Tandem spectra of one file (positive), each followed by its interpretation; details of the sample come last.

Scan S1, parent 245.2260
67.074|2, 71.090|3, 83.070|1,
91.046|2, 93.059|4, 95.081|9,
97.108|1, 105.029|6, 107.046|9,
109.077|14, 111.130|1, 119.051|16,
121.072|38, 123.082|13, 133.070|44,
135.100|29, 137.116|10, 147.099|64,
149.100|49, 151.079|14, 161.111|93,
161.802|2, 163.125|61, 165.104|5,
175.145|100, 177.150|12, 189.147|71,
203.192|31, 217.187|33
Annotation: Tentative composition C18H29+. Possibly formed in the source. Some main peaks are unassigned, so the spectrum may be mixed. Observed at 1278 s.

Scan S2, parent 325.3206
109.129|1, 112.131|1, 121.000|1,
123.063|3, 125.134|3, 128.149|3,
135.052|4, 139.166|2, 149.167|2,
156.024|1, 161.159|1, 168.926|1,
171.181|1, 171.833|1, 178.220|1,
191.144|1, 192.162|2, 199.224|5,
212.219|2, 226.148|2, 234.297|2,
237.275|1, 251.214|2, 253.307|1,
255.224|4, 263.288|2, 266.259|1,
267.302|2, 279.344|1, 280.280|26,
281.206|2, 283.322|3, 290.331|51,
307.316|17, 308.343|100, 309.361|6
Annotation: Tentative composition C20H41N2O+. This scan alone may not settle the call. Some main peaks are unassigned, so the spectrum may be mixed. Observed at 1279 s.

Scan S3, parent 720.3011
121.028|2, 149.023|100 = C8H5O3+, 167.034|2,
171.081|2, 184.074|2, 199.076|36 = C13H11O2+,
217.086|27 = C13H13O3+, 235.097|28 = C13H15O4+, 297.040|4 = C16H9O6+,
303.159|4, 367.117|3, 383.113|28 = C21H19O7+,
385.129|7 = C21H21O7+, 401.123|53 = C21H21O8+, 433.165|4 = C26H25O6+,
451.177|1, 469.186|7 = C26H29O8+, 617.202|9 = C34H33O11+,
703.276|11 = C39H43O12+ (NH3 lost)
Annotation: Tentative composition C39H46NO12+. Observed at 1279 s.

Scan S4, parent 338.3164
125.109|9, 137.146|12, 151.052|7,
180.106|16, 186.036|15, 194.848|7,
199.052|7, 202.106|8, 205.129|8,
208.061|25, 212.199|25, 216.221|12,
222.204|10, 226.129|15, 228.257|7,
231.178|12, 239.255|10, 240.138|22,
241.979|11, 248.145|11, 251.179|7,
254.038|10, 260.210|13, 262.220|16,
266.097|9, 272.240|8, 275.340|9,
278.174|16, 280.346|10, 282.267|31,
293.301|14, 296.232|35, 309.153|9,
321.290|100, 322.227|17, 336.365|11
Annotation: Tentative composition C20H40N3O+. Observed at 1291 s.

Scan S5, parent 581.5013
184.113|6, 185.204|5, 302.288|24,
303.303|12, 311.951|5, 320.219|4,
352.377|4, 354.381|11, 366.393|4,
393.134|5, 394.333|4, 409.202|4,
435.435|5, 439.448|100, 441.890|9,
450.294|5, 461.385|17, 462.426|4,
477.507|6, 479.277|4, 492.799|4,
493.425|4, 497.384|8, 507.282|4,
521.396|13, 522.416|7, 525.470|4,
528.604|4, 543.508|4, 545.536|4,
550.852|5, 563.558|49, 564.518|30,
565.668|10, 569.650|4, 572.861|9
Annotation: Tentative composition C36H66N2NaO2+. This ion alone may not settle the call. Observed at 1293 s.

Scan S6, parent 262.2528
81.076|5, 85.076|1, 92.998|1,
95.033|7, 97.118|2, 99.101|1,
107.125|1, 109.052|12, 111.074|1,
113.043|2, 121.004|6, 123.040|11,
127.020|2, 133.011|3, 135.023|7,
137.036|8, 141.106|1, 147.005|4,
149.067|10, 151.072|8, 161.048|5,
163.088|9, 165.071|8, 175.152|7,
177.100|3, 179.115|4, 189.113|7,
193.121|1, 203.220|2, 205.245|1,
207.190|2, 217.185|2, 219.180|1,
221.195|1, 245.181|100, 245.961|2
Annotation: Tentative composition C18H32N+. This ion alone may not settle the call. Some main peaks are unassigned, so the spectrum may be mixed. Observed at 1293 s.

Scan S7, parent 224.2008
91.054|2, 93.070|5 = C7H9+, 95.085|22 = C7H11+,
97.065|3, 97.101|9 = C7H13+, 100.076|7 = C5H10NO+,
105.070|2, 107.085|8 = C8H11+, 109.101|31 = C8H13+,
111.080|7 = C7H11O+, 111.117|3, 114.091|11 = C6H12NO+,
119.086|7 = C9H11+, 121.101|8 = C9H13+, 123.117|17 = C9H15+,
125.096|7 = C8H13O+ (C6H13N lost), 126.091|2, 128.107|15 = C7H14NO+ (C7H12 lost),
133.101|16, 135.117|4 = C10H15+ (C4H11NO lost), 137.096|3,
140.107|2, 142.123|9 = C8H16NO+ (C6H10 lost), 147.117|11 = C11H15+ (C3H11NO lost),
149.132|5 = C11H17+ (C3H9NO lost), 151.112|3, 154.123|3,
161.133|5 = C12H17+ (C2H9NO lost), 163.148|7 = C12H19+ (C2H7NO lost), 165.054|3,
165.164|16 = C12H21+ (C2H5NO lost), 168.139|2, 189.164|96 = C14H21+ (H2O + NH3 lost),
206.190|2, 207.174|70 = C14H23O+ (NH3 lost), 224.201|100 = C14H26NO+ (precursor)
Annotation: A weak lead: FA 14:2 amide, C14H25NO, [M+H]+. Observed at 1299 s.

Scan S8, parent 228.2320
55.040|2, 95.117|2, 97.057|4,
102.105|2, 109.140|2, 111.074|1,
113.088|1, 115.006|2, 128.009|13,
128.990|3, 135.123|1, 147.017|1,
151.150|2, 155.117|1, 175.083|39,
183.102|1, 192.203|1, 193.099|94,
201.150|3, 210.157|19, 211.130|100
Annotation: Tentative composition C14H30NO+. This scan alone may not settle the call. Some main peaks are unassigned, so the spectrum may be mixed. Observed at 1321 s.

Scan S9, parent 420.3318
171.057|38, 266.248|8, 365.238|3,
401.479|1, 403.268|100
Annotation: Tentative composition C22H46NO6+. This scan alone may not settle the call. Some main peaks are unassigned, so the spectrum may be mixed. Observed at 1326 s.

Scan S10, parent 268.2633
95.085|7 = C7H11+, 97.065|3 = C6H9O+, 97.101|12 = C7H13+,
100.076|6 = C5H10NO+, 107.086|3 = C8H11+, 109.101|6 = C8H13+,
111.080|5 = C7H11O+, 111.117|7 = C8H15+, 114.091|9 = C6H12NO+,
121.101|6 = C9H13+, 123.117|5 = C9H15+, 125.096|4 = C8H13O+,
125.133|2 = C9H17+, 128.107|8 = C7H14NO+, 135.117|10 = C10H15+,
137.133|4 = C10H17+, 139.112|5 = C9H15O+, 142.123|6 = C8H16NO+,
149.133|9, 151.148|3 = C11H19+, 153.128|4 = C10H17O+,
156.138|5 = C9H18NO+, 163.148|7, 167.143|3 = C11H19O+,
170.154|4 = C10H20NO+ (C7H14 lost), 177.164|5, 181.159|2 = C12H21O+ (C5H13N lost),
184.170|4 = C11H22NO+ (C6H12 lost), 191.180|2 = C14H23+ (C3H11NO lost), 195.175|2 = C13H23O+ (C4H11N lost),
198.186|4 = C12H24NO+ (C5H10 lost), 212.201|3 = C13H26NO+ (C4H8 lost), 226.217|1 = C14H28NO+ (C3H6 lost),
233.227|32 = C17H29+ (H2O + NH3 lost), 251.237|29 = C17H31O+ (NH3 lost), 268.264|100 = C17H34NO+ (precursor)
Annotation: A weak lead: FA 17:1 amide, C17H33NO, [M+H]+. Observed at 1328 s.

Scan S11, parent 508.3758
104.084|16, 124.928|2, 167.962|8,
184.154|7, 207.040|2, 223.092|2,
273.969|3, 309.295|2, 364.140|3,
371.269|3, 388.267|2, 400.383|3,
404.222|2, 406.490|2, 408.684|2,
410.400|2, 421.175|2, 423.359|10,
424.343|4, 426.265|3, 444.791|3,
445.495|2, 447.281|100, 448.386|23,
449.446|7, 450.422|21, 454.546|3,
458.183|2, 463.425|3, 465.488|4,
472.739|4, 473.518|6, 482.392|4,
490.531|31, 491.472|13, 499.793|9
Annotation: Tentative composition C26H55NO6P+. Some main peaks are unassigned, so the spectrum may be mixed. Observed at 1335 s.

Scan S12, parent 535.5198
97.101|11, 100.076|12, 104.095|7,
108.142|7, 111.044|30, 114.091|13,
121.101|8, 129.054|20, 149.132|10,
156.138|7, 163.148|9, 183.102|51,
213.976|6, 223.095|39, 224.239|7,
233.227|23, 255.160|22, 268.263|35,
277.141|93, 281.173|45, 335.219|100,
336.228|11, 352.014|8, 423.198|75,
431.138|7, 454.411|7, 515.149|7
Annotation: The ion is C34H67N2O2+. This scan alone may not settle the call. Observed at 1339 s.

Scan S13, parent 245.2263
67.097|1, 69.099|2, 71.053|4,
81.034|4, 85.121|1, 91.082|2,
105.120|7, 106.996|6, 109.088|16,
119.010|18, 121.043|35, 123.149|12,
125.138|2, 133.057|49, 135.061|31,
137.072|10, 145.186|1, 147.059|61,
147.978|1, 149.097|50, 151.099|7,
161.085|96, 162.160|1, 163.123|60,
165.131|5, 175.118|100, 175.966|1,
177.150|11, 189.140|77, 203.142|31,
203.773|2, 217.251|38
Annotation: Tentative composition C18H29+. This ion alone may not settle the call. Some main peaks are unassigned, so the spectrum may be mixed. Observed at 1343 s.

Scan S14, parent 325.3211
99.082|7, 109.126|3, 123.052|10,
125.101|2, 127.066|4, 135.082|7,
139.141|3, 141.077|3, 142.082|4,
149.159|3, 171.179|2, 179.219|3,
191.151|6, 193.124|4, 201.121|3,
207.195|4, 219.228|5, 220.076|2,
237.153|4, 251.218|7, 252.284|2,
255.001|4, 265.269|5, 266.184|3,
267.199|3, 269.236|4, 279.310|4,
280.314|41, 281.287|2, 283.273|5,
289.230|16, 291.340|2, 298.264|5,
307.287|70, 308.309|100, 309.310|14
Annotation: The ion is C20H41N2O+. This scan alone may not settle the call. Observed at 1345 s.

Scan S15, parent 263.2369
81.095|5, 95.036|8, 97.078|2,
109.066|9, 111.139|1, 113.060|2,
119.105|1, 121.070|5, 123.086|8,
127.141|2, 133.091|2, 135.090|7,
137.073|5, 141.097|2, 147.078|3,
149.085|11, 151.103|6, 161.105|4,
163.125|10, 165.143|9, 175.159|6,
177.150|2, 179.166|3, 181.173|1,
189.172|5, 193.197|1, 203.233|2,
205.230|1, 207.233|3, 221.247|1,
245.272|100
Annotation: The ion is C18H31O+. This scan alone may not settle the call. Some main peaks are unassigned, so the spectrum may be mixed. Observed at 1356 s.

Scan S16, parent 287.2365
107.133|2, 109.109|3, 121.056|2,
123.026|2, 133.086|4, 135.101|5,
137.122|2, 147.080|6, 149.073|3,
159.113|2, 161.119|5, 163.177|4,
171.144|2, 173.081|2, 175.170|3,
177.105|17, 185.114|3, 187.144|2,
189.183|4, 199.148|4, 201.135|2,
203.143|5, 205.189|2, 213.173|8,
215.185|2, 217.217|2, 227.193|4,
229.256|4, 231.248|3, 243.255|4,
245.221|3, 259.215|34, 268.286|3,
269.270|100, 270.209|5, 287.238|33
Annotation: The ion is C20H31O+. This scan alone may not settle the call. Some main peaks are unassigned, so the spectrum may be mixed. Observed at 1360 s.

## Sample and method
Organism: Homo sapiens
Instrument: LTQ Orbitrap Velos
This injection: time: 12 hours; method: lipidomics, positive mode; material: Calu-3 2B4 cells; treatment: icMERS-CoV infection
Project: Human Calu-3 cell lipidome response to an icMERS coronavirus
